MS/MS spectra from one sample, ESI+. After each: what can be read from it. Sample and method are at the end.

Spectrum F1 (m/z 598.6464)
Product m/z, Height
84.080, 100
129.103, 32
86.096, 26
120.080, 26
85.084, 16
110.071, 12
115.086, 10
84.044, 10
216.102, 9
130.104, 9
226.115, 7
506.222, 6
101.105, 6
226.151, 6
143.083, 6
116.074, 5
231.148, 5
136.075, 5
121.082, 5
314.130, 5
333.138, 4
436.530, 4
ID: By mass alone: 129.103 C6H13N2O+, 120.080 C8H10N+, 115.086 C5H11N2O+, 86.096 C5H12N+, 84.080 C5H10N+, 84.044 C4H6NO+. Possible markers: 120.080 (phenylalanine immonium), 86.096 (leucine or isoleucine immonium), 84.080 (lysine or pipecolate immonium). No confident formula. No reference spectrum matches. Retention time: 9.2 min.

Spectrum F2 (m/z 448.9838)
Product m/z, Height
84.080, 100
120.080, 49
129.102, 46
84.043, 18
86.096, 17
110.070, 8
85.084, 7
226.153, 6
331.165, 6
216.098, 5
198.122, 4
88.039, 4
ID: By mass alone: 120.080 C8H10N+, 86.096 C5H12N+, 84.080 C5H10N+. Possible markers: 120.080 (phenylalanine immonium), 86.096 (leucine or isoleucine immonium), 84.080 (lysine or pipecolate immonium). No confident formula. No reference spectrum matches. Retention time: 9.1 min.

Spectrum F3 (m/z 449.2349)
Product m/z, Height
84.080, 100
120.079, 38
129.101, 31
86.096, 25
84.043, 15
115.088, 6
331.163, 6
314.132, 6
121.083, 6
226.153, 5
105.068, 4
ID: By mass alone: 86.096 C5H12N+, 84.080 C5H10N+. Possible markers: 86.096 (leucine or isoleucine immonium), 84.080 (lysine or pipecolate immonium). No confident formula. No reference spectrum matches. Retention time: 9.1 min.

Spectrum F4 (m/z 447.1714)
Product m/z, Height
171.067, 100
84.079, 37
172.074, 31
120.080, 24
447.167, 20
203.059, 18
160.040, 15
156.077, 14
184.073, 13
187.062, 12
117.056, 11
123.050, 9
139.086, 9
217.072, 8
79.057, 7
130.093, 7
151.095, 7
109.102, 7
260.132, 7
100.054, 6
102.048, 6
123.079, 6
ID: By mass alone: 120.080 C8H10N+, 109.102 C8H13+, 84.079 C5H10N+. Possible markers: 120.080 (phenylalanine immonium), 84.079 (lysine or pipecolate immonium). No confident formula. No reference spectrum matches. Retention time: 2.9 min.

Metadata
Instrument: maXis
Run type: blank
Title: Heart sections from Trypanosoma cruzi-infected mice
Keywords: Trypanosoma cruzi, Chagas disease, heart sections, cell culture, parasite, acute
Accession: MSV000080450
